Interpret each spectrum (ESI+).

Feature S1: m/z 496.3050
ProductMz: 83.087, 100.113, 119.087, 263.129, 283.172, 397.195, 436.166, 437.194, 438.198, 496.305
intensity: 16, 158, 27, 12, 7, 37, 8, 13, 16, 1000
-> Formula candidates: C30H42NO5+ (39% of fragment height). Fragments with one fitting formula: 119.087 C9H11+, 100.113 C6H14N+. Retention 0.9 min.

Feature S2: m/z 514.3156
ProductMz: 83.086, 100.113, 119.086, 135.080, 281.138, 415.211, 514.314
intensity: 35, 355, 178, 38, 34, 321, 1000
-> Formula candidates: C30H44NO6+ (78% of fragment height). Assuming C30H44NO6+: assigned ions: 415.211 C24H31O6+, 135.080 C9H11O+, 119.086 C9H11+, 100.113 C6H14N+, 83.086 C6H11+. Retention 0.7 min.

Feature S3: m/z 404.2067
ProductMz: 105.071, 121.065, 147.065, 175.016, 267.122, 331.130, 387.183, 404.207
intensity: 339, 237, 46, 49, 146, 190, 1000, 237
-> Ion formula probably C22H30NO6+. (p = 0.57). Retention 0.6 min.
Structure candidates for C22H26O6 [M+NH4]+, most likely first: Cc1ccc(C2OC3COC(c4ccc(C)cc4)OC3C(C(O)CO)O2)cc1, p=46% | none of these, p=54%
Peak formulas, by exact mass: 105.071 = C8H9+ | 121.065 = C8H9O+ | 147.065 = C6H11O4+ | 387.183 = C22H27O6+ | 404.207 = C22H30NO6+ (precursor)

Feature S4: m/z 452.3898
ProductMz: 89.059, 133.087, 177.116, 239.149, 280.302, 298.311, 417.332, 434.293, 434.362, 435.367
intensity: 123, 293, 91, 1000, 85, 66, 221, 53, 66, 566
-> Precursor loses NH3 to 435.367. Fragments with one fitting formula: 133.087 C6H13O3+, 89.059 C4H9O2+. Often a marker: 133.087 (polyethylene glycol unit); isomers are possible. Retention 2.3 min.

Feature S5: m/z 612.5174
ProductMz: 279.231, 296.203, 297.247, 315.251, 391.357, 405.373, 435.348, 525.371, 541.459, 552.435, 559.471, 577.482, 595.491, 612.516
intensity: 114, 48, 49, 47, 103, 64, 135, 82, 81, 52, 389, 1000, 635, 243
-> C36H70NO6+; most likely C36H66O6 as [M+NH4]+. No structure assigned. (p = 0.85). Retention 2.1 min.
Peak formulas, by exact mass: 279.231 = C18H31O2+ | 296.203 = C20H26NO+ | 391.357 = C26H47O2+ | 405.373 = C27H49O2+ | 559.471 = C36H63O4+ | 577.482 = C36H65O5+ | 612.516 = C36H70NO6+ (precursor)

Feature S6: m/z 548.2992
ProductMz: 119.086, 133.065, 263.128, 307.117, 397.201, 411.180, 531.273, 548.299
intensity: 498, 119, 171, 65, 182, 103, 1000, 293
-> C33H42NO6+; most likely C33H38O6 as [M+NH4]+. No structure assigned. (p = 0.90). Retention 2.1 min.
Peak formulas, by exact mass: 119.086 = C9H11+ | 133.065 = C9H9O+ | 263.128 = C15H19O4+ | 307.117 = C16H19O6+ | 397.201 = C24H29O5+ | 411.180 = C24H27O6+ | 531.273 = C33H39O6+ | 548.299 = C33H42NO6+ (precursor)

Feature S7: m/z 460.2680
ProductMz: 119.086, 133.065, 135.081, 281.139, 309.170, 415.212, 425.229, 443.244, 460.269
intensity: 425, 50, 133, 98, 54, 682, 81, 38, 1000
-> Ion formula probably C26H38NO6+. (p = 0.59). Retention 0.9 min.
Peak formulas, by exact mass: 119.086 = C9H11+ | 133.065 = C9H9O+ | 135.081 = C9H11O+ | 281.139 = C15H21O5+ | 309.170 = C17H25O5+ | 415.212 = C24H31O6+ | 443.244 = C26H35O6+ | 460.269 = C26H38NO6+ (precursor)

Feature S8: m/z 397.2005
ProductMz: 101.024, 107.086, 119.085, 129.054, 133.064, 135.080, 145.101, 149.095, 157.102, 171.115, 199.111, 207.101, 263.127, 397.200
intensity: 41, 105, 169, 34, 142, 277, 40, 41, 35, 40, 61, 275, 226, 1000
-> Ion formula probably C24H29O5+. (p = 0.58). Retention 1.2 min.
Structure candidates for C24H30O6 [M+H-H2O]+, most likely first: Dimethyldibenzylidene sorbitol, Cc1ccc(C2OC3COC(c4ccc(C)c(C)c4)OC3C(C(O)CO)O2)cc1C, p=10% | Cc1cc(C)cc(C2OC3COC(c4cc(C)cc(C)c4)OC3C(C(O)CO)O2)c1, p=3% | none of these, p=87%
Peak formulas, by exact mass: 101.024 = C4H5O3+ | 107.086 = C8H11+ | 119.085 = C9H11+ | 129.054 = C6H9O3+ | 133.064 = C9H9O+ | 135.080 = C9H11O+ | 157.102 = C12H13+ | 199.111 = C14H15O+ | 263.127 = C15H19O4+ | 397.200 = C24H29O5+ (precursor)

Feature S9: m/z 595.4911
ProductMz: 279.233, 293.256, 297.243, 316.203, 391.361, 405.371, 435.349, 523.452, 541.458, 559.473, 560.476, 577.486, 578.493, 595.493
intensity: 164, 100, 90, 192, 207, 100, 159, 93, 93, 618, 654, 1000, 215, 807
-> C36H67O6+; most likely C36H66O6 as [M+H]+. No structure assigned. (p = 0.85). Retention 2.5 min.
Peak formulas, by exact mass: 279.233 = C18H31O2+ | 297.243 = C18H33O3+ | 316.203 = C20H28O3+• | 435.349 = C27H47O4+ | 523.452 = C36H59O2+ | 559.473 = C36H63O4+ | 577.486 = C36H65O5+ | 578.493 = C36H66O5+• | 595.493 = C36H67O6+ (precursor)

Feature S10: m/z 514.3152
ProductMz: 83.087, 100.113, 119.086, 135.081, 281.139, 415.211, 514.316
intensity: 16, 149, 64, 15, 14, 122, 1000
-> Formula candidates: C30H44NO6+ (100% of fragment height). Assuming C30H44NO6+: assigned ions: 415.211 C24H31O6+, 281.139 C15H21O5+, 135.081 C9H11O+, 119.086 C9H11+, 100.113 C6H14N+, 83.087 C6H11+. Retention 1.0 min.

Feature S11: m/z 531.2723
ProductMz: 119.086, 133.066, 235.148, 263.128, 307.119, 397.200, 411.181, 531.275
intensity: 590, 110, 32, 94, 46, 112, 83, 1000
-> Ion formula probably C33H39O6+. Another ion of the same compound would help confirm this. (p = 0.71). Retention 2.6 min.
Peak formulas, by exact mass: 119.086 = C9H11+ | 133.066 = C9H9O+ | 235.148 = C18H19+ | 263.128 = C15H19O4+ | 307.119 = C16H19O6+ | 397.200 = C24H29O5+ | 411.181 = C24H27O6+ | 531.275 = C33H39O6+ (precursor)

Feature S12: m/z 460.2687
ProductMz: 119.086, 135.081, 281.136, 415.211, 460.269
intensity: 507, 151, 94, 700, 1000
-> Ion formula probably C26H38NO6+. (p = 0.59). Retention 0.5 min.
Peak formulas, by exact mass: 119.086 = C9H11+ | 135.081 = C9H11O+ | 415.211 = C24H31O6+ | 460.269 = C26H38NO6+ (precursor)

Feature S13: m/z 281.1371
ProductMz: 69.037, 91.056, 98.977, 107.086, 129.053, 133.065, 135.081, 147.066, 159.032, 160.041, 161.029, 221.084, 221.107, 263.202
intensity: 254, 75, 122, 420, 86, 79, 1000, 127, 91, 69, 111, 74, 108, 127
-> Precursor loses C6H10O4 to 135.081. Fragments with one fitting formula: 135.081 C9H11O+, 107.086 C8H11+. Retention 0.5 min.

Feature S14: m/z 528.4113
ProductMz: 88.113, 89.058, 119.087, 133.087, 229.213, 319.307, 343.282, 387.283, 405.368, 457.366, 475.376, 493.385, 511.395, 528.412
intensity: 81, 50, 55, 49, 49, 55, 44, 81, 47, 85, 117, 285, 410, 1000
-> Ion formula C26H58NO9+; adduct and structure open. A better scan would help confirm this. Retention 1.1 min.

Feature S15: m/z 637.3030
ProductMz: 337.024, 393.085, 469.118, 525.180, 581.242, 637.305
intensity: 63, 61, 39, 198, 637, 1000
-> Ion formula probably C33H51O8P2+. Another ion of the same compound would help confirm this. (p = 0.76). Retention 2.5 min.
Peak formulas, by exact mass: 337.024 = C11H15O8P2+ | 393.085 = C15H23O8P2+ | 469.118 = C21H27O8P2+ | 525.180 = C25H35O8P2+ | 581.242 = C29H43O8P2+ | 637.305 = C33H51O8P2+ (precursor)

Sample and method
Sample origin: Rattus norvegicus
Study design: Plasma metabolomics of rats selected for high or low response to training (HRT, LRT) or high or low intrinsic running capacity (HCR, LCR). Aged rats were trained or left untrained, and young, mature and old animals were compared.
Run details: material: plasma; method: RP LC-QTOF
Title: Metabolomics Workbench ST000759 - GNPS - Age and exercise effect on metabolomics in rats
